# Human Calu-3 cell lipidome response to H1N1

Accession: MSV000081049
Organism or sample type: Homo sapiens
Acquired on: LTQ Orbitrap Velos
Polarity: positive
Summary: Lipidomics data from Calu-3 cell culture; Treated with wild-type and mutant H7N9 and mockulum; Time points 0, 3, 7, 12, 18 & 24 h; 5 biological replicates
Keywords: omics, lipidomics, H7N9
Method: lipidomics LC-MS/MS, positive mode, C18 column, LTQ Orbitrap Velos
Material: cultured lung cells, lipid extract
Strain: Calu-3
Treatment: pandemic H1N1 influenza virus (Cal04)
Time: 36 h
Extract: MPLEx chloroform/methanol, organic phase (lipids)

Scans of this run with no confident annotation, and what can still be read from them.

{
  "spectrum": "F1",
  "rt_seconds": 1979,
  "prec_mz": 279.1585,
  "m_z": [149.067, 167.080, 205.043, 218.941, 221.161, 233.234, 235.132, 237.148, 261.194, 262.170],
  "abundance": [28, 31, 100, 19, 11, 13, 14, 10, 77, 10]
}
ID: Ion formula C16H23O4+; adduct and structure open. A better scan would help confirm this. Much of the strong signal is not assigned to this ion.

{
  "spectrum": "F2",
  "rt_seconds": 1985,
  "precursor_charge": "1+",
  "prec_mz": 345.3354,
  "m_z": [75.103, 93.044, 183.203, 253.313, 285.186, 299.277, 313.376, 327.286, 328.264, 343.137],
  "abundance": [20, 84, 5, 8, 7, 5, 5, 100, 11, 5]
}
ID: Best ion formula, uncertain: C21H45O3+. Much of the strong signal is not assigned to this ion.

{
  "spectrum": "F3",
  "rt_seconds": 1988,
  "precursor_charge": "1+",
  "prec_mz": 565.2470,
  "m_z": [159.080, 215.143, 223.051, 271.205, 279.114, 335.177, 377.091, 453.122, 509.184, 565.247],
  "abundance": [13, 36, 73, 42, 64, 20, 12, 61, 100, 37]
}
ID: Best ion formula, uncertain: C29H43O7P2+. (p = 0.58).
Peak assignments: 159.080 C11H11O+; 215.143 C15H19O+; 223.051 C11H12O3P+; 271.205 C19H27O+; 279.114 C15H20O3P+; 335.177 C19H28O3P+; 377.091 C15H23O7P2+; 453.122 C21H27O7P2+; 509.184 C25H35O7P2+ (C4H8 lost); 565.247 precursor

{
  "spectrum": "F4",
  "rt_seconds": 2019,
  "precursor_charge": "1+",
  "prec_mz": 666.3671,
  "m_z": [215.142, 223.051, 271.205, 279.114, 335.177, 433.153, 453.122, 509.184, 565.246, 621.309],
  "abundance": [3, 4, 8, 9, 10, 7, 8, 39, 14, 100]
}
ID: Precursor loses C2H7N to 621.309. Candidate ion formulas, none certain: C29H57NNaO14+ (100% of fragment height). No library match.

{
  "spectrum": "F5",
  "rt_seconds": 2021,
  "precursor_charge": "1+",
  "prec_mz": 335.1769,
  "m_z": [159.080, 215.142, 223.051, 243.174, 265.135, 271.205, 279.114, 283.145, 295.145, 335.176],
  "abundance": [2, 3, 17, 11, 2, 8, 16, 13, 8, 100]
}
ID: Precursor loses C4H8 to 279.114. Candidate ion formulas, none certain: C20H28ClO2+ (95% of fragment height). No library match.

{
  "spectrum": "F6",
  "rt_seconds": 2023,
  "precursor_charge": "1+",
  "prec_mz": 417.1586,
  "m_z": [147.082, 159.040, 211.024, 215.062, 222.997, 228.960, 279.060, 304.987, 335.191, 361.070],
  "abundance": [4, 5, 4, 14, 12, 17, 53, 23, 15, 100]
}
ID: Best ion formula, uncertain: C19H31O6P2+. A better scan would help confirm this. Much of the strong signal is not assigned to this ion.

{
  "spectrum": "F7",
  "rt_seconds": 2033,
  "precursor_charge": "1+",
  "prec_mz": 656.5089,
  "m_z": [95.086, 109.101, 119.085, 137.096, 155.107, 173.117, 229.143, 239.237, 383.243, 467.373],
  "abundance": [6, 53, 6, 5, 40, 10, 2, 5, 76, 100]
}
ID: Best ion formula, uncertain: C37H70NO8+.
Peak assignments: 95.086 C7H11+; 109.101 C8H13+; 119.085 C9H11+; 137.096 C9H13O+; 155.107 C9H15O2+; 173.117 C9H17O3+; 239.237 C16H31O+; 383.243 C21H35O6+; 467.373 C28H51O5+

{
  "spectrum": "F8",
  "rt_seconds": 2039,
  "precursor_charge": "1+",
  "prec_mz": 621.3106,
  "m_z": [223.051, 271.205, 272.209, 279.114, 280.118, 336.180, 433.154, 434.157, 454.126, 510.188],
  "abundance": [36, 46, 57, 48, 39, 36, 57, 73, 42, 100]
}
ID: Ion formula C33H51O7P2+; adduct and structure open. A better scan would help confirm this.

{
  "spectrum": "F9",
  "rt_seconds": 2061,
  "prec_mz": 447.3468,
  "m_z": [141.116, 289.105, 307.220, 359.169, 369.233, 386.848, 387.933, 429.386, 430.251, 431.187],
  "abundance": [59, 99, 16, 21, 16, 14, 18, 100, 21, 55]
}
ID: Best ion formula, uncertain: C28H47O4+. A better scan would help confirm this. Much of the strong signal is not assigned to this ion.

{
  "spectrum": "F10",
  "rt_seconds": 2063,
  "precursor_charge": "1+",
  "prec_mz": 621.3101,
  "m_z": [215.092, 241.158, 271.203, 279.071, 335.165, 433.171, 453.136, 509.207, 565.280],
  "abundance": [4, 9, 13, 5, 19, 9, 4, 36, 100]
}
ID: Ion formula C33H51O7P2+; adduct and structure open. A better scan would help confirm this.

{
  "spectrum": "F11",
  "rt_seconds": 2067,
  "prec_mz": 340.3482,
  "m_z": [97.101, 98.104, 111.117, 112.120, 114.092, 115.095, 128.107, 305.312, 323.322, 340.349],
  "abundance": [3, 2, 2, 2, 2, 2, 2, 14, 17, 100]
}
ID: Precursor loses NH3 to 323.322, H2O + NH3 to 305.312. Small ions: 128.107 C7H14NO+, 114.092 C6H12NO+, 111.117 C8H15+, 97.101 C7H13+. No formula scored well. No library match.

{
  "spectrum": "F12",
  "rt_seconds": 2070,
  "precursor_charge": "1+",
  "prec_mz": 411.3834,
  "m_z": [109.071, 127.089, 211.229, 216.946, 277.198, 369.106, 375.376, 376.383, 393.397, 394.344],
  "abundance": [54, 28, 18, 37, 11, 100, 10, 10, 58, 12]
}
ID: Best ion formula, uncertain: C26H51O3+. A better scan would help confirm this. Much of the strong signal is not assigned to this ion.

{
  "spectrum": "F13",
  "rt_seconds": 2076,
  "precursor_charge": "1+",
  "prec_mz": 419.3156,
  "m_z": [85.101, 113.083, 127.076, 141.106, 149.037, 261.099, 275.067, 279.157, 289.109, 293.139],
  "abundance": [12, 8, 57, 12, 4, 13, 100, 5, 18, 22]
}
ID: Small ions: 127.076 C7H11O2+, 85.101 C6H13+. No formula scored well. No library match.

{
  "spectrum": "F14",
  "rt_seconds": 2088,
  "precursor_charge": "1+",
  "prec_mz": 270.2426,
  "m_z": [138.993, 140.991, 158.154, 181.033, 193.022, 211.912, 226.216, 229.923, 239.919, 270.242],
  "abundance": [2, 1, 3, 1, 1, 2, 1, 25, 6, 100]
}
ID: Best ion formula, uncertain: C16H32NO2+. A better scan would help confirm this.

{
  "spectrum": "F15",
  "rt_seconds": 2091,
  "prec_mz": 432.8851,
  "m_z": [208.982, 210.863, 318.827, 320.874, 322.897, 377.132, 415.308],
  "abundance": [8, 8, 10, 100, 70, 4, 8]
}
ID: Reads as inorganic or metal-containing ion. (p = 0.80)

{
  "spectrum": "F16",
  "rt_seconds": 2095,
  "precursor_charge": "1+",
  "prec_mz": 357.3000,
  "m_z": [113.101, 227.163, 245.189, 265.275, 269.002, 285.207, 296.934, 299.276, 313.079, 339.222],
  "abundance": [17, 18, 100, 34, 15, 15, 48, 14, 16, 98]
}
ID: Best ion formula, uncertain: C21H41O4+.

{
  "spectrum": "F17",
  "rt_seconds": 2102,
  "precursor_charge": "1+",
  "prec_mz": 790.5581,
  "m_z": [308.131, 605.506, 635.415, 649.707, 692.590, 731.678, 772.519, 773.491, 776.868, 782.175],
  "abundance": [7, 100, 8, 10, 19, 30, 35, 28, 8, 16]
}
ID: Best ion formula, uncertain: C42H81NO10P+.

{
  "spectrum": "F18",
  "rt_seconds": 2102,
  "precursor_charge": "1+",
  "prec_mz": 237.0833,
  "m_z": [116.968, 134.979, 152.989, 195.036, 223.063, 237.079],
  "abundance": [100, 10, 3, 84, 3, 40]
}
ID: Likely calcium adduct ion: CaC8H21O3S+. (p = 0.93)

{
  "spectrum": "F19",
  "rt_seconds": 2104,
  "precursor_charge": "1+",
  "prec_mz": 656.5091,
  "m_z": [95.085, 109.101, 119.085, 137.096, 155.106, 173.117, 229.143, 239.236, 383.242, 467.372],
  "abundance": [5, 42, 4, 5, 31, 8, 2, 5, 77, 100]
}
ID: Best ion formula, uncertain: C37H70NO8+.
Peak assignments: 95.085 C7H11+; 109.101 C8H13+; 119.085 C9H11+; 137.096 C9H13O+; 155.106 C9H15O2+; 173.117 C9H17O3+; 239.236 C16H31O+; 383.242 C21H35O6+; 467.372 C28H51O5+

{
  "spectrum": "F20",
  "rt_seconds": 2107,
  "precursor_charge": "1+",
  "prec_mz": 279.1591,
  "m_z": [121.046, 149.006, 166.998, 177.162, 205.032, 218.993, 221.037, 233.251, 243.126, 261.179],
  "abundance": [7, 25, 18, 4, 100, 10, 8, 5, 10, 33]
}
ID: Ion formula C16H23O4+; adduct and structure open. A better scan would help confirm this. Much of the strong signal is not assigned to this ion.

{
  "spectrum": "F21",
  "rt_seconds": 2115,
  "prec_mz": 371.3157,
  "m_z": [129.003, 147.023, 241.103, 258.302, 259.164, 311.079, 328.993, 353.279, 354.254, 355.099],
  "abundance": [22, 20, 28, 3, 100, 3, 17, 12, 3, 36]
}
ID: Ion formula C22H43O4+; adduct and structure open. A better scan would help confirm this. Much of the strong signal is not assigned to this ion.

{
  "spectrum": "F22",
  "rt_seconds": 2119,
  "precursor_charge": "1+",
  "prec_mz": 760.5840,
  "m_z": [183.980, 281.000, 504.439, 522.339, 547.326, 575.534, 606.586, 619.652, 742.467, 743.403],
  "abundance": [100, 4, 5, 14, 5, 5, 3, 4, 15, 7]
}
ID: A weak lead: PC 34:1, C42H82NO8P, [M+H]+. (p = 0.64).
Peak assignments: 504.439 C32H58NO3+

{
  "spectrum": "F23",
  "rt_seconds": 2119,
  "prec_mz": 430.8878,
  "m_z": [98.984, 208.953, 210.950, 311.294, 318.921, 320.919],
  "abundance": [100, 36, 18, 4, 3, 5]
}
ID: Reads as inorganic or metal-containing ion. (p = 0.80)

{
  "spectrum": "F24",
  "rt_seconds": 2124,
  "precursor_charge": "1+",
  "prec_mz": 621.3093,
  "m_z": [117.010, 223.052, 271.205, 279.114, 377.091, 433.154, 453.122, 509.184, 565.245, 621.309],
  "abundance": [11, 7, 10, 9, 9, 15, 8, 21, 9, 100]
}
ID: [M+H]+ of C33H50O7P2; best candidate, uncertain: CC(C)(C)c1ccc(OP2OCC3(CO2)COP(=O)(Oc2ccc(C(C)(C)C)cc2C(C)(C)C)OC3)c(C(C)(C)C)c1. (p = 0.55).
Peak assignments: 223.052 C11H12O3P+; 271.205 C19H27O+; 279.114 C15H20O3P+; 377.091 C15H23O7P2+; 433.154 C19H31O7P2+; 453.122 C21H27O7P2+; 509.184 C25H35O7P2+; 565.245 C29H43O7P2+ (C4H8 lost); 621.309 precursor
Possible structures for C33H50O7P2 [M+H]+ (probability): 0.55 CC(C)(C)c1ccc(OP2OCC3(CO2)COP(=O)(Oc2ccc(C(C)(C)C)cc2C(C)(C)C)OC3)c(C(C)(C)C)c1; 0.45 not listed

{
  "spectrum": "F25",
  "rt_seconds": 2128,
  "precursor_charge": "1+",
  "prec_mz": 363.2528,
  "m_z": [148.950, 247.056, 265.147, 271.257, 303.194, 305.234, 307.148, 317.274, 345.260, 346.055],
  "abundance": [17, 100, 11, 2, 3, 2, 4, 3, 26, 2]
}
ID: Ion formula C22H35O4+; adduct and structure open. A better scan would help confirm this. Much of the strong signal is not assigned to this ion.

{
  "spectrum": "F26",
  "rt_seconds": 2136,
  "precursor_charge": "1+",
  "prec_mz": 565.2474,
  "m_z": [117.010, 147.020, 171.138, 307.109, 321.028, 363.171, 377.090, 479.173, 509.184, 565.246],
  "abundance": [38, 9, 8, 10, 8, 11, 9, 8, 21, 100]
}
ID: Precursor loses C4H8 to 509.184. No formula scored well. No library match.

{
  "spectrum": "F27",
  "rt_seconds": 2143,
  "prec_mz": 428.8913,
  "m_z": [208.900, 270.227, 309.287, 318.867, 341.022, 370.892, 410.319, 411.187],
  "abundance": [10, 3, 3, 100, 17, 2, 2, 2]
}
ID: Reads as inorganic or metal-containing ion. (p = 0.80)

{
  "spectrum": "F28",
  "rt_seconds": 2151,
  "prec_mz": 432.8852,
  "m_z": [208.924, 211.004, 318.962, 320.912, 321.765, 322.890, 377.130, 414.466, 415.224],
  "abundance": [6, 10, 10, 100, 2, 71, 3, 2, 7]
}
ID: Reads as inorganic or metal-containing ion. A better scan would help confirm this. (p = 0.78)

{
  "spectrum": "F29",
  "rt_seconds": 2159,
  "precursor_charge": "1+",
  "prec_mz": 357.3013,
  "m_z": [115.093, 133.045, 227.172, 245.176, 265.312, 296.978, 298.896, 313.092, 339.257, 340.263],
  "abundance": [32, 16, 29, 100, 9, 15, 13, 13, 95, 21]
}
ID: Best ion formula, uncertain: C21H41O4+. A better scan would help confirm this.

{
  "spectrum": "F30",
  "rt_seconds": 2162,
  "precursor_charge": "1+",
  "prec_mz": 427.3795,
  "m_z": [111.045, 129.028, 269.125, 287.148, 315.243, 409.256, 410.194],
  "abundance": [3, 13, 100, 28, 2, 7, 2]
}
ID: Ion formula C26H51O4+; adduct and structure open. A better scan would help confirm this. Much of the strong signal is not assigned to this ion.

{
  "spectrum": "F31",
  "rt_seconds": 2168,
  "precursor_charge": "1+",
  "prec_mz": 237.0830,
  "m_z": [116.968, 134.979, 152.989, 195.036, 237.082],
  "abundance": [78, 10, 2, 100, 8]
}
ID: Likely calcium adduct ion: CaC8H21O3S+. (p = 0.93)

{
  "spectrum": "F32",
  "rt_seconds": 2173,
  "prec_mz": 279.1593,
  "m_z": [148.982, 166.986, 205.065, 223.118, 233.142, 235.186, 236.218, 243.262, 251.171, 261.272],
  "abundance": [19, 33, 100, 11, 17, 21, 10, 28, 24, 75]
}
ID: Ion formula C16H23O4+; adduct and structure open. A better scan would help confirm this. Much of the strong signal is not assigned to this ion.

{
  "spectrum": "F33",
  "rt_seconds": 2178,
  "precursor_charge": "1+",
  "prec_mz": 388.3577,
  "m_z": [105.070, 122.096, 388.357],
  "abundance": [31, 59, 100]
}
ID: Tentatively N-(2-phenylethyl)octadecanamide, CCCCCCCCCCCCCCCCCC(=O)NCCc1ccccc1 or a related isomer (C26H45NO, [M+H]+). This structure is predicted, not taken from a compound database. (p = 0.68).
Peak assignments: 105.070 C8H9+; 122.096 C8H12N+; 388.357 precursor
Possible structures for C26H45NO [M+H]+ (probability): 0.68 N-(2-phenylethyl)octadecanamide, CCCCCCCCCCCCCCCCCC(=O)NCCc1ccccc1 (in silico); 0.32 not listed

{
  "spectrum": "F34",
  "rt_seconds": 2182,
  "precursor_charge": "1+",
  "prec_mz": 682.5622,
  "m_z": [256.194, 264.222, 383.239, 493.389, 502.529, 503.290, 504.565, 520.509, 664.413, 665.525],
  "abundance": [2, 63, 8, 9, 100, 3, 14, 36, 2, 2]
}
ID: Best ion formula, uncertain: C40H76NO7+.
